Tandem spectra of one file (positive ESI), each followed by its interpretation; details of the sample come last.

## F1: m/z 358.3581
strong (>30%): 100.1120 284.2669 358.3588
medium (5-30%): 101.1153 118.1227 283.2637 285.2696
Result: Best ion formula, uncertain: C22H46NO2+. What was isolated is the M+2 isotope of that ion. It comes off at 823 s.

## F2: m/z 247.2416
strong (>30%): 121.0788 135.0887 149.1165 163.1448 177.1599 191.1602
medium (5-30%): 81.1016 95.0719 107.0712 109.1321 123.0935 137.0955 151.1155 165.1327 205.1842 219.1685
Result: Ion formula C18H31+; adduct and structure open. This scan alone may not settle the call. Some main peaks are unassigned, so the spectrum may be mixed. It comes off at 574 s.

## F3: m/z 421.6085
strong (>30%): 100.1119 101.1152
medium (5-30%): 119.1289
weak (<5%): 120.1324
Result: Fragments with one fitting formula: 119.1289 C4H15N4+, 100.1119 C6H14N+. It comes off at 977 s.

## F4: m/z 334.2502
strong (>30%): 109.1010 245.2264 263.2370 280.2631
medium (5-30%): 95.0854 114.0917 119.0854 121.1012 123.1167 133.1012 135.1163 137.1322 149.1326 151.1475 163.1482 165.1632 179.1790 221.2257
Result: Fragments with one fitting formula: 165.1632 C12H21+, 163.1482 C12H19+, 149.1326 C11H17+, 137.1322 C10H17+, 135.1163 C10H15+, 133.1012 C10H13+, 123.1167 C9H15+, 121.1012 C9H13+, 119.0854 C9H11+, 114.0917 C6H12NO+, 109.1010 C8H13+, 95.0854 C7H11+. It comes off at 391 s.

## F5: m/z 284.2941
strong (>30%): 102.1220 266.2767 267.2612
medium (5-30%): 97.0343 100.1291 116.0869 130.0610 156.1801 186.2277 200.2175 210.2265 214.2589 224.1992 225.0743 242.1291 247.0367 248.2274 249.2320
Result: Best ion formula, uncertain: C18H38NO+. It comes off at 732 s.

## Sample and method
Acquired on: LTQ Velos ETD
Preparation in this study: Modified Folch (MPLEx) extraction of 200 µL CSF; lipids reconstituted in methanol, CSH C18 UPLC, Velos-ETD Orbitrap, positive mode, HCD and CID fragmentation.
Sample: method: lipidomics LC-MS/MS positive mode; run type: pooled QC
Data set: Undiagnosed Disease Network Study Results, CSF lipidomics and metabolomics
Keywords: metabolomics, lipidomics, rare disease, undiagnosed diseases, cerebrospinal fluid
